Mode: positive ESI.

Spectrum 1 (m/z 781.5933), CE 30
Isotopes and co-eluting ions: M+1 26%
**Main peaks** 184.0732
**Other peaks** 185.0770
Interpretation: Ion formula probably C45H83NO7P+. It comes off at 12.1 min.

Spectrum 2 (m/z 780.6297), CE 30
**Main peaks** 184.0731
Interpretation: Probably PC 34:0, C42H84NO8P, as [M+NH4]+. What was isolated is the M+1 isotope of that ion. (p = 0.84) The spectrum may be mixed. It comes off at 12.1 min.

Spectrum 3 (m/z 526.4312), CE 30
**Main peaks** 499.3006 451.8184 390.6955 327.2007 [C14H31O8+ (loss of C13H29N)] 314.1198 208.2015 133.0858 89.0594 88.0838
Interpretation: Ion formula probably C27H60NO8+. (p = 0.55). It comes off at 12.1 min.
Possible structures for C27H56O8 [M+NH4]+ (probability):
  CCCCCCCCCCCCCOCCOCCOCCOCCOCCOCCOCCO: 10%
  something else: 90%

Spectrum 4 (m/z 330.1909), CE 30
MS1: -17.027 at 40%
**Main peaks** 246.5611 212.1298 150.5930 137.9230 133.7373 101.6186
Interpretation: Ion formula probably C16H28NO6+. A better scan would help confirm this. Some main peaks are unassigned, so the spectrum may be mixed. It comes off at 12.1 min.

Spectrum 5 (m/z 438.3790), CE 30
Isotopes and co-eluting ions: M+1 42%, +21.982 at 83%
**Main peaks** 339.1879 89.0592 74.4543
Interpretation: Ion formula probably C23H52NO6+. A better scan would help confirm this. Some main peaks are unassigned, so the spectrum may be mixed. It comes off at 12.1 min.

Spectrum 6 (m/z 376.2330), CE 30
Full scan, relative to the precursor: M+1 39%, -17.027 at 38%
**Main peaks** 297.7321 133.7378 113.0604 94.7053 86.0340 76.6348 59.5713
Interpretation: Ion formula probably C18H34NO7+. A better scan would help confirm this. Some main peaks are unassigned, so the spectrum may be mixed. It comes off at 12.1 min.

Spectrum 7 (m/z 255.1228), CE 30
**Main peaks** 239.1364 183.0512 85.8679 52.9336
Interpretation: Ion formula probably C13H19O5+. A better scan would help confirm this. Some main peaks are unassigned, so the spectrum may be mixed. The spectrum may be mixed. It comes off at 12.1 min.

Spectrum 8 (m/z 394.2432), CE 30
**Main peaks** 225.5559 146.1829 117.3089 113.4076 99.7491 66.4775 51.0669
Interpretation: Ion formula probably C18H36NO8+. This ion alone may not settle the call. Some main peaks are unassigned, so the spectrum may be mixed. The spectrum may be mixed. It comes off at 12.1 min.

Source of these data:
Organism: Caenorhabditis elegans
MS platform: Thermo Orbitrap ID-X Tribrid
Method: positive mode lipidomics, C18
Material: whole worms (day 1 adults)
Time: day 1 adult
Medium: NGM plates with OP50, 51 mM NaCl
Genotype: wild type
Sample: sample source: C.Elegans tissue
Project: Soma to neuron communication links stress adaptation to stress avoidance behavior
